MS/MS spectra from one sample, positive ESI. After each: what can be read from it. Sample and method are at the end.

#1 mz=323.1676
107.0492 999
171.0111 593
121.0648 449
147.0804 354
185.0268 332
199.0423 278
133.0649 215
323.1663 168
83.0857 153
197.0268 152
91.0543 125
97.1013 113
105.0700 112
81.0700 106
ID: Tentative composition C18H27O3S+. Another ion of the same compound would help confirm this. Estimated probability 0.74. Observed at 538 s.
Fragment ions: 81.0700 C6H9+; 83.0857 C6H11+; 91.0543 C7H7+; 97.1013 C7H13+; 105.0700 C8H9+; 107.0492 C7H7O+; 121.0648 C8H9O+; 133.0649 C9H9O+; 147.0804 C10H11O+; 171.0111 C7H7O3S+; 185.0268 C8H9O3S+; 197.0268 C9H9O3S+; 199.0423 C9H11O3S+; 323.1663 precursor

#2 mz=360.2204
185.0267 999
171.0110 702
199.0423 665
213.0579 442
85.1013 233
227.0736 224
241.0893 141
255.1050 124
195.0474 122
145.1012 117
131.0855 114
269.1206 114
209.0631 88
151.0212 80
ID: Likely formula C18H30O4S ([M+NH4]+, ion C18H34NO4S+). Estimated probability 0.79. Observed at 528 s.
Fragment ions: 85.1013 C6H13+; 131.0855 C10H11+; 145.1012 C11H13+; 151.0212 C8H7OS+; 171.0110 C7H7O3S+; 185.0267 C8H9O3S+; 195.0474 C10H11O2S+

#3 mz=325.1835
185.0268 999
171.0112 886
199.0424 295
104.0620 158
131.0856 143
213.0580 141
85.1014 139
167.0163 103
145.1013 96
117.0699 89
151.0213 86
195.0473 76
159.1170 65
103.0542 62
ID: Tentative composition C18H29O3S+. Estimated probability 0.65. Observed at 524 s.
Fragment ions: 85.1014 C6H13+; 103.0542 C8H7+; 104.0620 C8H8+•; 117.0699 C9H9+; 131.0856 C10H11+; 145.1013 C11H13+; 151.0213 C8H7OS+; 159.1170 C12H15+; 167.0163 C8H7O2S+; 171.0112 C7H7O3S+; 185.0268 C8H9O3S+; 195.0473 C10H11O2S+; 199.0424 C9H11O3S+; 213.0580 C10H13O3S+

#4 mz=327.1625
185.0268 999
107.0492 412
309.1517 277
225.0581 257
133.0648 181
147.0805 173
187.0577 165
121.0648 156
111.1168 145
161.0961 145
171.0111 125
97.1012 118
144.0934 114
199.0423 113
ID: Tentative composition C17H27O4S+. Estimated probability 0.76. Observed at 516 s.
Fragment ions: 97.1012 C7H13+; 107.0492 C7H7O+; 111.1168 C8H15+; 121.0648 C8H9O+; 133.0648 C9H9O+; 144.0934 C11H12+•; 147.0805 C10H11O+; 161.0961 C11H13O+; 171.0111 C7H7O3S+; 185.0268 C8H9O3S+; 199.0423 C9H11O3S+; 225.0581 C11H13O3S+; 309.1517 C17H25O3S+ (loss of H2O)

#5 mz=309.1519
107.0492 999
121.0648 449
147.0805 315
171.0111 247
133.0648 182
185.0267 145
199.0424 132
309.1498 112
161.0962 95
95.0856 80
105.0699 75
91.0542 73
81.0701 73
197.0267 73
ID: Candidate ion formulas, none certain: C17H25O3S+ 0.88. If C17H25O3S+: fragment formulas: 199.0424 C9H11O3S+, 197.0267 C9H9O3S+, 185.0267 C8H9O3S+, 171.0111 C7H7O3S+, 161.0962 C11H13O+, 147.0805 C10H11O+, 133.0648 C9H9O+, 121.0648 C8H9O+, 107.0492 C7H7O+, 105.0699 C8H9+, 95.0856 C7H11+, 91.0542 C7H7+, 81.0701 C6H9+. Observed at 499 s.

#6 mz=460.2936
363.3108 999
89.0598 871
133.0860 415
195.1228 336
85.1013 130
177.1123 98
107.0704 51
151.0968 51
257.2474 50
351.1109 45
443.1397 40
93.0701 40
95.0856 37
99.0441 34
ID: [M+NH4]+ of C20H42O8S; probably CCCCCCCCCCCCOCCOCCOCCOCCOS(=O)(=O)O or a near isomer. Estimated probability 0.74. Observed at 535 s.
Fragment ions: 85.1013 C6H13+; 89.0598 C4H9O2+; 107.0704 C4H11O3+; 133.0860 C6H13O3+; 151.0968 C6H15O4+; 177.1123 C8H17O4+; 195.1228 C8H19O5+; 257.2474 C16H33O2+; 363.3108 C20H43O5+ (loss of H3NO3S)
Structure candidates for C20H42O8S [M+NH4]+, most likely first: CCCCCCCCCCCCOCCOCCOCCOCCOS(=O)(=O)O, p=0.74; not listed, p=0.26

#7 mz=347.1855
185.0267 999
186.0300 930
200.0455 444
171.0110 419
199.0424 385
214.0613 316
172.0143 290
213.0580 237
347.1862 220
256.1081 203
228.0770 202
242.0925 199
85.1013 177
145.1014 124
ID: Tentative composition C20H27O5+. A better scan would help confirm this. Observed at 491 s.

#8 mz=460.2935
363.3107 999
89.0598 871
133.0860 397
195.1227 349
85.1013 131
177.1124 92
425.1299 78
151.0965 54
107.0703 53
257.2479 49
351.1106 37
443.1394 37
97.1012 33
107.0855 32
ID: [M+NH4]+ of C20H42O8S; probably CCCCCCCCCCCCOCCOCCOCCOCCOS(=O)(=O)O or a near isomer. Estimated probability 0.74. Observed at 541 s.
Fragment ions: 85.1013 C6H13+; 89.0598 C4H9O2+; 107.0703 C4H11O3+; 133.0860 C6H13O3+; 151.0965 C6H15O4+; 177.1124 C8H17O4+; 195.1227 C8H19O5+; 257.2479 C16H33O2+; 363.3107 C20H43O5+ (loss of H3NO3S)
Structure candidates for C20H42O8S [M+NH4]+, most likely first: CCCCCCCCCCCCOCCOCCOCCOCCOS(=O)(=O)O, p=0.74; not listed, p=0.26

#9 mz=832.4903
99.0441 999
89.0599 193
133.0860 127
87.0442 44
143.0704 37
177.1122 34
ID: Likely formula C38H70O18 ([M+NH4]+, ion C38H74NO18+). Estimated probability 0.74. Observed at 527 s.
Fragment ions: 87.0442 C4H7O2+; 89.0599 C4H9O2+; 99.0441 C5H7O2+; 133.0860 C6H13O3+

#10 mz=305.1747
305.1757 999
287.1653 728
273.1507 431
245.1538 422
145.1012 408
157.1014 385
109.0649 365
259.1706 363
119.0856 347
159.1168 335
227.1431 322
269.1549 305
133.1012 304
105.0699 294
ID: Composition C18H25O4+; not identified further. Estimated probability 1.00. Observed at 495 s.
Fragment ions: 105.0699 C8H9+; 109.0649 C7H9O+; 119.0856 C9H11+; 133.1012 C10H13+; 145.1012 C11H13+; 157.1014 C12H13+; 159.1168 C12H15+; 227.1431 C16H19O+ (loss of C2H6O3); 245.1538 C16H21O2+ (loss of C2H4O2); 305.1757 precursor

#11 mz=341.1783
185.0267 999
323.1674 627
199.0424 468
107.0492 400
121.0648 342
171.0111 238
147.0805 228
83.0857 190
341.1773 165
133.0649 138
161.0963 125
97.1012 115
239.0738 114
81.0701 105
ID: Tentative composition C18H29O4S+. Estimated probability 0.76. Observed at 532 s.
Fragment ions: 81.0701 C6H9+; 83.0857 C6H11+; 97.1012 C7H13+; 107.0492 C7H7O+; 121.0648 C8H9O+; 133.0649 C9H9O+; 147.0805 C10H11O+; 161.0963 C11H13O+; 171.0111 C7H7O3S+; 185.0267 C8H9O3S+; 199.0424 C9H11O3S+; 239.0738 C12H15O3S+; 323.1674 C18H27O3S+ (loss of H2O); 341.1773 precursor

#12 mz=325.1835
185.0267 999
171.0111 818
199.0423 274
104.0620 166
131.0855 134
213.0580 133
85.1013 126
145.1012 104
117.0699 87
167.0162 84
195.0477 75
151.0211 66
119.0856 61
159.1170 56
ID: Tentative composition C18H29O3S+. Estimated probability 0.65. Observed at 530 s.
Fragment ions: 85.1013 C6H13+; 104.0620 C8H8+•; 117.0699 C9H9+; 119.0856 C9H11+; 131.0855 C10H11+; 145.1012 C11H13+; 151.0211 C8H7OS+; 159.1170 C12H15+; 167.0162 C8H7O2S+; 171.0111 C7H7O3S+; 185.0267 C8H9O3S+; 195.0477 C10H11O2S+; 199.0423 C9H11O3S+; 213.0580 C10H13O3S+

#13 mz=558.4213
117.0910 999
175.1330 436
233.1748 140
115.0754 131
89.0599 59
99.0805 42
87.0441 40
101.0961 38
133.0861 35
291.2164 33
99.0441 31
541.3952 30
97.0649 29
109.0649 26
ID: [M+NH4]+ of C27H56O10; best candidate, uncertain: PPG (9), CC(O)COC(C)COC(C)COC(C)COC(C)COC(C)COC(C)COC(C)COC(C)CO. Likely class: Organooxygen compounds. Estimated probability 0.65. Observed at 513 s.
Fragment ions: 87.0441 C4H7O2+; 89.0599 C4H9O2+; 99.0805 C6H11O+; 115.0754 C6H11O2+; 117.0910 C6H13O2+; 175.1330 C9H19O3+; 233.1748 C12H25O4+
Structure candidates for C27H56O10 [M+NH4]+, most likely first: PPG (9), CC(O)COC(C)COC(C)COC(C)COC(C)COC(C)COC(C)COC(C)COC(C)CO, p=0.65; not listed, p=0.35

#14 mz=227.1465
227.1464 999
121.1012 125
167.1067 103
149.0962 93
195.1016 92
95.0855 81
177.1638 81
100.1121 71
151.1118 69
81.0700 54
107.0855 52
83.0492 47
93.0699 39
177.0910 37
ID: Likely formula C13H22OS ([M+H]+, ion C13H23OS+). A better scan would help confirm this. Estimated probability 0.82. Observed at 494 s.
Fragment ions: 81.0700 C6H9+; 83.0492 C5H7O+; 93.0699 C7H9+; 95.0855 C7H11+; 107.0855 C8H11+; 121.1012 C9H13+; 149.0962 C10H13O+ (loss of C3H10S); 151.1118 C10H15O+ (loss of C3H8S); 177.1638 C13H21+ (loss of H2OS); 227.1464 precursor

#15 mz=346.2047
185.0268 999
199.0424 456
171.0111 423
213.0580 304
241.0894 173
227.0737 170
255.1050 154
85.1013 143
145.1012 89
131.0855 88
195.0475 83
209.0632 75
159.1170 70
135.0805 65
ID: Tentative composition C17H32NO4S+. Estimated probability 0.75. Observed at 495 s.
Fragment ions: 85.1013 C6H13+; 131.0855 C10H11+; 135.0805 C9H11O+; 145.1012 C11H13+; 159.1170 C12H15+; 171.0111 C7H7O3S+; 185.0268 C8H9O3S+

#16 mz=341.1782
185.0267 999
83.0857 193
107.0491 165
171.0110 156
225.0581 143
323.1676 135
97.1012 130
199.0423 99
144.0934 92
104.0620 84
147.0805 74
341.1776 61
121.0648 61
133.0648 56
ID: Tentative composition C18H29O4S+. Estimated probability 0.76. Observed at 550 s.
Fragment ions: 83.0857 C6H11+; 97.1012 C7H13+; 107.0491 C7H7O+; 121.0648 C8H9O+; 133.0648 C9H9O+; 147.0805 C10H11O+; 171.0110 C7H7O3S+; 185.0267 C8H9O3S+; 199.0423 C9H11O3S+; 225.0581 C11H13O3S+; 323.1676 C18H27O3S+ (loss of H2O); 341.1776 precursor

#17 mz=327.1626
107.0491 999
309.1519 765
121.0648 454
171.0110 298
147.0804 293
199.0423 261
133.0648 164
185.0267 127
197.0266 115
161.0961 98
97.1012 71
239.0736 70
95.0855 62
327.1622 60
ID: Tentative composition C17H27O4S+. Estimated probability 0.76. Observed at 498 s.
Fragment ions: 95.0855 C7H11+; 97.1012 C7H13+; 107.0491 C7H7O+; 121.0648 C8H9O+; 133.0648 C9H9O+; 147.0804 C10H11O+; 161.0961 C11H13O+; 171.0110 C7H7O3S+; 185.0267 C8H9O3S+; 197.0266 C9H9O3S+; 199.0423 C9H11O3S+; 239.0736 C12H15O3S+ (loss of C5H12O); 309.1519 C17H25O3S+ (loss of H2O); 327.1622 precursor

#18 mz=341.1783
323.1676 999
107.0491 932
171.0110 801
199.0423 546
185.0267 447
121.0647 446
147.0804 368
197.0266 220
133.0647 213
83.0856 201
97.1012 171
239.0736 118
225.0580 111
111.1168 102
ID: Tentative composition C18H29O4S+. Estimated probability 0.76. Observed at 538 s.
Fragment ions: 83.0856 C6H11+; 97.1012 C7H13+; 107.0491 C7H7O+; 111.1168 C8H15+; 121.0647 C8H9O+; 133.0647 C9H9O+; 147.0804 C10H11O+; 171.0110 C7H7O3S+; 185.0267 C8H9O3S+; 197.0266 C9H9O3S+; 199.0423 C9H11O3S+; 225.0580 C11H13O3S+; 239.0736 C12H15O3S+; 323.1676 C18H27O3S+ (loss of H2O)

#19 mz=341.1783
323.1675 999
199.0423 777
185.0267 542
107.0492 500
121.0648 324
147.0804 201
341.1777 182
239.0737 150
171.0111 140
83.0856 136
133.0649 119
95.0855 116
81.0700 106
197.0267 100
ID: Tentative composition C18H29O4S+. Estimated probability 0.76. Observed at 526 s.
Fragment ions: 81.0700 C6H9+; 83.0856 C6H11+; 95.0855 C7H11+; 107.0492 C7H7O+; 121.0648 C8H9O+; 133.0649 C9H9O+; 147.0804 C10H11O+; 171.0111 C7H7O3S+; 185.0267 C8H9O3S+; 197.0267 C9H9O3S+; 199.0423 C9H11O3S+; 239.0737 C12H15O3S+; 323.1675 C18H27O3S+ (loss of H2O); 341.1777 precursor

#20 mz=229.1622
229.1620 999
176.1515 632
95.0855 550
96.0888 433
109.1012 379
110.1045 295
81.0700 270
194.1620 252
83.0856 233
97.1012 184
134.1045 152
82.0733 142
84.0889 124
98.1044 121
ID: Tentative composition C13H25OS+. Observed at 564 s.

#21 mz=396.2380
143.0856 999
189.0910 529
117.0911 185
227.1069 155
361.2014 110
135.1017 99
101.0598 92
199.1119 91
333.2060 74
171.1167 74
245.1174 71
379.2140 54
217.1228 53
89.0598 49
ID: Likely formula C21H30O6 ([M+NH4]+, ion C21H34NO6+). Estimated probability 0.85. Observed at 553 s.
Fragment ions: 101.0598 C5H9O2+; 117.0911 C6H13O2+; 135.1017 C6H15O3+; 143.0856 C11H11+; 171.1167 C13H15+; 189.0910 C12H13O2+; 199.1119 C14H15O+; 217.1228 C14H17O2+; 333.2060 C20H29O4+ (loss of CH5NO2); 361.2014 C21H29O5+ (loss of H2O + NH3)

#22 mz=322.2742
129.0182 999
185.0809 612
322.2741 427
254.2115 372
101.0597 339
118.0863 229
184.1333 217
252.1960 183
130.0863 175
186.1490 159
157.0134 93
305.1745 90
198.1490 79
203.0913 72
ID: Tentative composition C20H36NO2+. Estimated probability 0.66. Observed at 524 s.
Fragment ions: 101.0597 C5H9O2+; 118.0863 C5H12NO2+; 130.0863 C6H12NO2+; 184.1333 C10H18NO2+; 186.1490 C10H20NO2+; 198.1490 C11H20NO2+; 252.1960 C15H26NO2+ (loss of C5H10); 254.2115 C15H28NO2+ (loss of C5H8); 322.2741 precursor

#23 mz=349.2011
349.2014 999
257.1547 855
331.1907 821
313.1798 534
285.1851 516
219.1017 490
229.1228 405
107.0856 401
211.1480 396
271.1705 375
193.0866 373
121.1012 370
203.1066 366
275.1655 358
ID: Likely formula C20H28O5 ([M+H]+, ion C20H29O5+). Estimated probability 0.87. Observed at 540 s.
Fragment ions: 107.0856 C8H11+; 121.1012 C9H13+; 193.0866 C11H13O3+; 203.1066 C13H15O2+; 211.1480 C16H19+; 219.1017 C13H15O3+; 229.1228 C15H17O2+; 285.1851 C19H25O2+ (loss of CH2O2 + H2O); 313.1798 C20H25O3+ (loss of 2 H2O); 331.1907 C20H27O4+ (loss of H2O); 349.2014 precursor

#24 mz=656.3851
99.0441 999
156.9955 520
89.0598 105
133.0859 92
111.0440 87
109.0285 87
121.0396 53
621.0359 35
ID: Likely formula C30H54O14 ([M+NH4]+, ion C30H58NO14+). A better scan would help confirm this. Estimated probability 0.92. Observed at 528 s.
Fragment ions: 89.0598 C4H9O2+; 99.0441 C5H7O2+; 109.0285 C6H5O2+; 111.0440 C6H7O2+; 133.0859 C6H13O3+

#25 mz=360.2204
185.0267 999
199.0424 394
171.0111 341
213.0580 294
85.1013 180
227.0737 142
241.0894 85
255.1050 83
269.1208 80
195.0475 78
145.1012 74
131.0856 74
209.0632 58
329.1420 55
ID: Likely formula C18H30O4S ([M+NH4]+, ion C18H34NO4S+). Estimated probability 0.79. Observed at 534 s.
Fragment ions: 85.1013 C6H13+; 131.0856 C10H11+; 145.1012 C11H13+; 171.0111 C7H7O3S+; 185.0267 C8H9O3S+; 195.0475 C10H11O2S+

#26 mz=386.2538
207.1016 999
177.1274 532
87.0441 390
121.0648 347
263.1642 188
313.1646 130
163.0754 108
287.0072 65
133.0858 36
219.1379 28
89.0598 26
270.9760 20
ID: Likely Cc1cc(CCC(=O)OCCOCCOCCO)cc(C(C)(C)C)c1O (C20H32O6, [M+NH4]+). Estimated probability 0.80. Observed at 535 s.
Fragment ions: 87.0441 C4H7O2+; 121.0648 C8H9O+; 163.0754 C10H11O2+; 177.1274 C12H17O+; 207.1016 C12H15O3+; 313.1646 C16H25O6+ (loss of C4H11N)
Structure candidates for C20H32O6 [M+NH4]+, most likely first: Cc1cc(CCC(=O)OCCOCCOCCO)cc(C(C)(C)C)c1O, p=0.80; not listed, p=0.20

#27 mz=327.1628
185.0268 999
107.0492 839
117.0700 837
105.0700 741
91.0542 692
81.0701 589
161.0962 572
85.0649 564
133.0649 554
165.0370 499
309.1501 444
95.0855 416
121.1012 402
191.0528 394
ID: Tentative composition C17H27O4S+. Estimated probability 0.76. Observed at 523 s.
Fragment ions: 81.0701 C6H9+; 85.0649 C5H9O+; 91.0542 C7H7+; 95.0855 C7H11+; 105.0700 C8H9+; 107.0492 C7H7O+; 117.0700 C9H9+; 121.1012 C9H13+; 133.0649 C9H9O+; 161.0962 C11H13O+; 165.0370 C9H9OS+; 185.0268 C8H9O3S+

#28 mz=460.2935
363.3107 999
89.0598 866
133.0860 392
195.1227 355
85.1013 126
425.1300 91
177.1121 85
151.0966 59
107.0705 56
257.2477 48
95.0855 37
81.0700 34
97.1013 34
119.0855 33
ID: [M+NH4]+ of C20H42O8S; probably CCCCCCCCCCCCOCCOCCOCCOCCOS(=O)(=O)O or a near isomer. Likely class: Organic sulfuric acids and derivatives. Estimated probability 0.74. Observed at 547 s.
Fragment ions: 85.1013 C6H13+; 89.0598 C4H9O2+; 107.0705 C4H11O3+; 133.0860 C6H13O3+; 151.0966 C6H15O4+; 177.1121 C8H17O4+; 195.1227 C8H19O5+; 257.2477 C16H33O2+; 363.3107 C20H43O5+ (loss of H3NO3S)
Structure candidates for C20H42O8S [M+NH4]+, most likely first: CCCCCCCCCCCCOCCOCCOCCOCCOS(=O)(=O)O, p=0.74; not listed, p=0.26

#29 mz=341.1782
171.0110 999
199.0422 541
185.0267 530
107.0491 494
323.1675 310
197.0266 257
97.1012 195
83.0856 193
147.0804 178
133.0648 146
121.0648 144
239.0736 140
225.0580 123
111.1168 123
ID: Tentative composition C18H29O4S+. Estimated probability 0.76. Observed at 544 s.
Fragment ions: 83.0856 C6H11+; 97.1012 C7H13+; 107.0491 C7H7O+; 111.1168 C8H15+; 121.0648 C8H9O+; 133.0648 C9H9O+; 147.0804 C10H11O+; 171.0110 C7H7O3S+; 185.0267 C8H9O3S+; 197.0266 C9H9O3S+; 199.0422 C9H11O3S+; 225.0580 C11H13O3S+; 239.0736 C12H15O3S+; 323.1675 C18H27O3S+ (loss of H2O)

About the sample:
Source given for the study: environmental samples
Acquired on: Q Exactive
Study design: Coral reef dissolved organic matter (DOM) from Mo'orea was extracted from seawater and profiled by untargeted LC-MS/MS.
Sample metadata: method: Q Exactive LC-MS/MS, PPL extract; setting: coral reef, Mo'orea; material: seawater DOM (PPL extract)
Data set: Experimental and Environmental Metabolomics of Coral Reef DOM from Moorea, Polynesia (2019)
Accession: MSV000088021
